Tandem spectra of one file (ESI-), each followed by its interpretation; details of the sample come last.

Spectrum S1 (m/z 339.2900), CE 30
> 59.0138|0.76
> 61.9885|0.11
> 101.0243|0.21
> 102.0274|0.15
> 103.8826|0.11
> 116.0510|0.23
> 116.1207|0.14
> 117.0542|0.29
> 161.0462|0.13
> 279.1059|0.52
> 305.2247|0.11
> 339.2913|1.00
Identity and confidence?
Ion formula probably C21H39O3-. This scan alone may not settle the call. The spectrum may be mixed. Retention 0.7 min.

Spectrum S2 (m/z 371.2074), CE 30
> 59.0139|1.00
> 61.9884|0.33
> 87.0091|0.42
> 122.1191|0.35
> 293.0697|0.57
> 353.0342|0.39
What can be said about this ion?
Ion formula probably C19H31O7-. This scan alone may not settle the call. Some main peaks are unassigned, so the spectrum may be mixed. The spectrum may be mixed. Retention 0.7 min.

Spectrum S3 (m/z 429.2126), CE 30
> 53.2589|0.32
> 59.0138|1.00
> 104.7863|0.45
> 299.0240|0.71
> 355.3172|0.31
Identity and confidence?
Ion formula probably C21H33O9-. This ion alone may not settle the call. Some main peaks are unassigned, so the spectrum may be mixed. The spectrum may be mixed. Retention 0.7 min.

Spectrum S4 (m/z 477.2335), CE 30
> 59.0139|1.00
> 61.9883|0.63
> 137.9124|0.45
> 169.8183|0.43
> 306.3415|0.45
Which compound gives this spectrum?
Ion formula probably C22H37O11-. Some main peaks are unassigned, so the spectrum may be mixed. The spectrum may be mixed. Retention 0.7 min.

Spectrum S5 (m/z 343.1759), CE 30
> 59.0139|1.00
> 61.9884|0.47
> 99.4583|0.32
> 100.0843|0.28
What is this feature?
The ion is C17H27O7-. Some main peaks are unassigned, so the spectrum may be mixed. The spectrum may be mixed. Retention 0.7 min.

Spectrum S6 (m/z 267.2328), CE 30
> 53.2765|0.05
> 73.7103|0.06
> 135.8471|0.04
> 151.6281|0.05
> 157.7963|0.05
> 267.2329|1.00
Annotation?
Ion formula probably C17H31O2-. This scan alone may not settle the call. The spectrum may be mixed. Retention 0.7 min.

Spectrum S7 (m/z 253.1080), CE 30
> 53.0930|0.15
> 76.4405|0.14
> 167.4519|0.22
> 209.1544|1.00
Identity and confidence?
Ion formula probably C13H17O5-. This ion alone may not settle the call. Some main peaks are unassigned, so the spectrum may be mixed. The spectrum may be mixed. Retention 0.7 min.

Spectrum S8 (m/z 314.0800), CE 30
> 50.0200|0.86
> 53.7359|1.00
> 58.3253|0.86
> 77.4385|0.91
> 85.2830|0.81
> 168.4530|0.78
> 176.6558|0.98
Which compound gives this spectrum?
Ion formula probably C14H17ClNO5-. This ion alone may not settle the call. Some main peaks are unassigned, so the spectrum may be mixed. Retention 0.7 min.

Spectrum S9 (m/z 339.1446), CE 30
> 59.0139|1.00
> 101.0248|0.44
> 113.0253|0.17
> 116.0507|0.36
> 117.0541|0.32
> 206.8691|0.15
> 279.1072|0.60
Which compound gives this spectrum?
Ion formula probably C17H23O7-. This scan alone may not settle the call. The spectrum may be mixed. Retention 0.7 min.

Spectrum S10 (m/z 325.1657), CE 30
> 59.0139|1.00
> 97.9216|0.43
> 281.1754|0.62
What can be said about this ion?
Neutral losses: CO2 to 281.1754. Peaks explained: 281.1754 C16H25O4-, 59.0139 C2H3O2-. Ion formula probably C17H25O6-. The spectrum may be mixed. Retention 0.7 min.

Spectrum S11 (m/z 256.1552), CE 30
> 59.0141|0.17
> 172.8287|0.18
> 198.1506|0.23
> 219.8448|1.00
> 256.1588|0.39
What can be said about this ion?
Ion formula probably C13H22NO4-. This scan alone may not settle the call. The spectrum may be mixed. Retention 0.7 min.

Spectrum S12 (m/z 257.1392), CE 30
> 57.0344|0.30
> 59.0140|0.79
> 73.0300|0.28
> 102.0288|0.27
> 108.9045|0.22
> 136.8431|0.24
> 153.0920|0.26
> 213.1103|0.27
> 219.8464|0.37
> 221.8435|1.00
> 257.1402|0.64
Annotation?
Peaks explained: 59.0140 C2H3O2-, 57.0344 C3H5O-. Ion formula probably C13H21O5-. The spectrum may be mixed. Retention 0.7 min.

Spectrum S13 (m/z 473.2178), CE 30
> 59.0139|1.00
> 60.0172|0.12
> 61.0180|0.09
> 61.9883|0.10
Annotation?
Ion formula probably C26H33O8-. This scan alone may not settle the call. Retention 0.7 min.

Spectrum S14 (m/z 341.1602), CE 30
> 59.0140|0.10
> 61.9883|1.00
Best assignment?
Ion formula probably C17H25O7-. This scan alone may not settle the call. Some main peaks are unassigned, so the spectrum may be mixed. The spectrum may be mixed. Retention 0.7 min.

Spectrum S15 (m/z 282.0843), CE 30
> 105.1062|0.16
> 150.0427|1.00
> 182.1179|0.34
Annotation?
Neutral losses: C5H8O4 to 150.0427. Ion C10H12N5O5-, likely [M-H]- of C10H13N5O5; structure open. This scan alone may not settle the call. The spectrum may be mixed. Retention 0.7 min.
Possible structures for C10H13N5O5 [M-H]- (probability): 0.11 Guanosine, Nc1nc2c(ncn2C2OC(CO)C(O)C2O)c(=O)[nH]1 | 0.06 Crotonoside, Nc1nc(O)nc2c1ncn2C1OC(CO)C(O)C1O | 0.04 9-pentofuranosyl-9H-purin-6-amine 1-oxide, N=c1c2ncn(C3OC(CO)C(O)C3O)c2ncn1O | 0.79 other

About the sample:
Organism: Caenorhabditis elegans
Acquired on: Thermo Orbitrap ID-X Tribrid
Sample metadata: medium: NGM plates with OP50, 51 mM NaCl; genotype: osm-8(dr170) ptr-23(dr180) double mutant; method: negative mode lipidomics, C18; time: day 1 adult; material: whole worms (day 1 adults); chromatography: Reversed phase; Thermo Accucore Vanquish C18+ UHPLC (100 x 2.1mm, 1.5um)
Study: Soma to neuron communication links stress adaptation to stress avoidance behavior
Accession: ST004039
